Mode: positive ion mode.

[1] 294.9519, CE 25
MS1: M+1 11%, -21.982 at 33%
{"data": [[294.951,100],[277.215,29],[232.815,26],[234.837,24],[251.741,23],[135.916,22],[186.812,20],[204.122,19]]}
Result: Likely inorganic or metal-containing ion. RT 19.0 min.

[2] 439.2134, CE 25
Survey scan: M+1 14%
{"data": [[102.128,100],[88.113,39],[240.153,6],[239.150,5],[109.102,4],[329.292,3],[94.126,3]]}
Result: Tentative formulas, best first: C27H27N4O2+, score 0.47. Fragments with one fitting formula: 102.128 C6H16N+, 88.113 C5H14N+. RT 19.0 min.

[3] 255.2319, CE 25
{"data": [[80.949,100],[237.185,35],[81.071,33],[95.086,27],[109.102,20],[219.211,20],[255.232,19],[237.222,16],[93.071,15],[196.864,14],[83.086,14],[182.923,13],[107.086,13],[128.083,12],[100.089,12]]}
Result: Ion formula C16H31O2+; adduct and structure open. The spectrum may be mixed. RT 19.1 min.

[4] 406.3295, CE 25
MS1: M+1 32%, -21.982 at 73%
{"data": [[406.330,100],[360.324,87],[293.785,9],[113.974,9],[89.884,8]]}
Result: Best ion formula, uncertain: C23H45NNaO3+. RT 19.0 min.

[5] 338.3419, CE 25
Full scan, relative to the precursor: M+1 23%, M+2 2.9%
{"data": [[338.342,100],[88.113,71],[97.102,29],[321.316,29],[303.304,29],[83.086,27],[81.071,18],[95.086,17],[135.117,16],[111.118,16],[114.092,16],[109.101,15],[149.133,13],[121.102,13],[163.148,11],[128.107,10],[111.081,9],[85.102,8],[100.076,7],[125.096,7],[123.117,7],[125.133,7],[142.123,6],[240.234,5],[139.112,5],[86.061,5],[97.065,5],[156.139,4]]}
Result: Ion C22H44NO+, likely [M+H]+ of C22H43NO; structure open. Likely class: Fatty Acyls. RT 19.0 min.
Peak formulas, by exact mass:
- m/z 81.071 C6H9+
- m/z 83.086 C6H11+
- m/z 85.102 C6H13+
- m/z 86.061 C4H8NO+
- m/z 88.113 C5H14N+
- m/z 95.086 C7H11+
- m/z 97.065 C6H9O+
- m/z 97.102 C7H13+
- m/z 100.076 C5H10NO+
- m/z 109.101 C8H13+
- m/z 111.081 C7H11O+
- m/z 111.118 C8H15+
- m/z 114.092 C6H12NO+
- m/z 121.102 C9H13+
- m/z 123.117 C9H15+
- m/z 125.096 C8H13O+
- m/z 125.133 C9H17+
- m/z 128.107 C7H14NO+
- m/z 135.117 C10H15+
- m/z 139.112 C9H15O+
- m/z 142.123 C8H16NO+
- m/z 149.133 C11H17+
- m/z 156.139 C9H18NO+
- m/z 163.148 C12H19+
- m/z 240.234 C15H30NO+ loss of C7H14
- m/z 321.316 C22H41O+ loss of NH3
- m/z 338.342 precursor

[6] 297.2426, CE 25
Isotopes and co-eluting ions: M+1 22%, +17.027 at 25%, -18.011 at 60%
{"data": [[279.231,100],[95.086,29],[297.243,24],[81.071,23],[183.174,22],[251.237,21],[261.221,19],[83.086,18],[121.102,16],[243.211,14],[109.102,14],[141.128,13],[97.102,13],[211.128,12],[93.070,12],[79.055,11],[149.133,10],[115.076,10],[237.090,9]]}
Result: Ion formula C18H33O3+; adduct and structure open. RT 19.0 min.

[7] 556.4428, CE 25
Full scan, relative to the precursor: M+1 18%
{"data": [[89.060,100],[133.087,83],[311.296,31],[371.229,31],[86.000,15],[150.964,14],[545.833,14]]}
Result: Tentatively Octaethylene glycol monododecyl ether, CCCCCCCCCCCCOCCOCCOCCOCCOCCOCCOCCOCCO or a related isomer (C28H58O9, [M+NH4]+). Likely class: Organooxygen compounds. RT 19.0 min.
Peak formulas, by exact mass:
- m/z 89.060 C4H9O2+
- m/z 133.087 C6H13O3+
- m/z 371.229 C16H35O9+
Candidates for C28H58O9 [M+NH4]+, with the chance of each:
- Octaethylene glycol monododecyl ether, CCCCCCCCCCCCOCCOCCOCCOCCOCCOCCOCCOCCO, p=0.40
- not listed, p=0.60

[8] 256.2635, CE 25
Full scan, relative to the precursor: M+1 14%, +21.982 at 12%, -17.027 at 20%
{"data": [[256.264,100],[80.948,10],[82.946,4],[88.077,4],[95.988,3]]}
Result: Best ion formula, uncertain: C16H34NO+. RT 19.0 min.

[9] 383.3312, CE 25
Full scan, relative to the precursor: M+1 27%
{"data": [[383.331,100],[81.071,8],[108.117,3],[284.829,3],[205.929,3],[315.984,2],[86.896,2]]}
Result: Best ion formula, uncertain: C27H43O+. RT 19.1 min.

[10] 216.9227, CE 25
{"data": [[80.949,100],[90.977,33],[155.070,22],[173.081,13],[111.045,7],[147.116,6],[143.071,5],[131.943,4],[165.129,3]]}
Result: Probably not a sample metabolite as such: salt cluster ion, C2H2O4ClNa4+. RT 19.0 min.

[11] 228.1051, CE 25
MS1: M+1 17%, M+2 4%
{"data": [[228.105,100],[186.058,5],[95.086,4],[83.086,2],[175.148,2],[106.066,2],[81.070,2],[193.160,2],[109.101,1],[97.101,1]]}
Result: Losses from the precursor: C3H6 to 186.058. Fragments with one fitting formula: 109.101 C8H13+, 106.066 C7H8N+, 97.101 C7H13+, 95.086 C7H11+, 83.086 C6H11+, 81.070 C6H9+. RT 19.0 min.

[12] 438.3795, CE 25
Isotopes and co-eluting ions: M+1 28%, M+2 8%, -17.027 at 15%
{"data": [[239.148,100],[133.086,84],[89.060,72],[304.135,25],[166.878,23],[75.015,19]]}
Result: Best ion formula, uncertain: C23H52NO6+. This scan alone may not settle the call. RT 19.1 min.

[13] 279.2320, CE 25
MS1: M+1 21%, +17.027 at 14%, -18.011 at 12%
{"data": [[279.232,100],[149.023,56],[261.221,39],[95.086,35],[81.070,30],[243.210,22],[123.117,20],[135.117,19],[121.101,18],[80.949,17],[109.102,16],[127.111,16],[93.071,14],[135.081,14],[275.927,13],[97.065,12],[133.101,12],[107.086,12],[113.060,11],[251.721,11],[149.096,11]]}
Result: Ion formula C18H31O2+; adduct and structure open. RT 19.0 min.
Peak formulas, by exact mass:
- m/z 81.070 C6H9+
- m/z 93.071 C7H9+
- m/z 95.086 C7H11+
- m/z 97.065 C6H9O+
- m/z 107.086 C8H11+
- m/z 109.102 C8H13+
- m/z 113.060 C6H9O2+
- m/z 121.101 C9H13+
- m/z 123.117 C9H15+
- m/z 127.111 C8H15O+
- m/z 133.101 C10H13+
- m/z 135.081 C9H11O+
- m/z 135.117 C10H15+
- m/z 149.096 C10H13O+
- m/z 279.232 precursor

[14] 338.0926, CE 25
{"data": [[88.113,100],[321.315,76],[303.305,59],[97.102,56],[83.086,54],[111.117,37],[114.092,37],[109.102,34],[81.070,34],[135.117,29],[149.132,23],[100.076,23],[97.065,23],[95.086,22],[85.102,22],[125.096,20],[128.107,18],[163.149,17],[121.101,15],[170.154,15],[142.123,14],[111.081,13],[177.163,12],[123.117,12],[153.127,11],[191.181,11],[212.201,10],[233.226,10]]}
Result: Fragments with one fitting formula: 170.154 C10H20NO+, 135.117 C10H15+, 128.107 C7H14NO+, 125.096 C8H13O+, 123.117 C9H15+, 121.101 C9H13+, 114.092 C6H12NO+, 111.117 C8H15+, 111.081 C7H11O+, 109.102 C8H13+, 100.076 C5H10NO+, 97.102 C7H13+, 97.065 C6H9O+, 95.086 C7H11+, 88.113 C5H14N+, 85.102 C6H13+, 83.086 C6H11+, 81.070 C6H9+. The spectrum may be mixed. RT 19.0 min.

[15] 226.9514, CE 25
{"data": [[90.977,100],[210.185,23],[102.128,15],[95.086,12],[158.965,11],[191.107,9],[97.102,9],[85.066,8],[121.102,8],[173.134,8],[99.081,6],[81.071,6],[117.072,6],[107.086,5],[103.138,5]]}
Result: No confident match or formula. The spectrum may be mixed. RT 19.0 min.

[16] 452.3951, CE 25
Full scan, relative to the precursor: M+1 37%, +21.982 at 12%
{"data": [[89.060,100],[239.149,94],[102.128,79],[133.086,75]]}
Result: Best ion formula, uncertain: C24H54NO6+. RT 19.1 min.

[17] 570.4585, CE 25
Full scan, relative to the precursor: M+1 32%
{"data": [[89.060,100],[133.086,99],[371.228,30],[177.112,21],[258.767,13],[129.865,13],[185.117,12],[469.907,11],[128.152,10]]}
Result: Best ion formula, uncertain: C29H64NO9+. The call may need more than this one scan. RT 19.0 min.
Peak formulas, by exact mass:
- m/z 89.060 C4H9O2+
- m/z 133.086 C6H13O3+

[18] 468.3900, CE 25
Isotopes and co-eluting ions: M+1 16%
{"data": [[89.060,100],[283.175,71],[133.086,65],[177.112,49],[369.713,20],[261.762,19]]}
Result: Ion C24H54NO7+, likely [M+NH4]+ of C24H50O7; structure open. Likely class: Organooxygen compounds. RT 19.0 min.
Candidates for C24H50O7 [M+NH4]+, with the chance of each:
- Hexaethylene glycol monododecyl ether, CCCCCCCCCCCCOCCOCCOCCOCCOCCOCCO, p=0.15
- CCCCCCCCCCC(C)OCCOCCOCCOCCOCCOCCO (in silico), p=0.05
- CCCCCCCC(CCCC)OCCOCCOCCOCCOCCOCCO, p=0.04
- not listed, p=0.76

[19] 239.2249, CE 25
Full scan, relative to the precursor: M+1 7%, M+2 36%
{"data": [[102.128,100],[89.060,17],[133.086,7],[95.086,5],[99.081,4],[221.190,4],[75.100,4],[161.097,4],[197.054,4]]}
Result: Fragments with one fitting formula: 102.128 C6H16N+. RT 19.0 min.

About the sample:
Organism or sample type: Homo sapiens
MS platform: Thermo Q Exactive Orbitrap
Strain: RCC4
Medium: DMEM with 10% fetal bovine serum
Method: positive ion mode
Material: renal cancer cells
Extract: methanol-chloroform lipid extraction
Genotype: STBD1 knockdown (shSTBD1)
Data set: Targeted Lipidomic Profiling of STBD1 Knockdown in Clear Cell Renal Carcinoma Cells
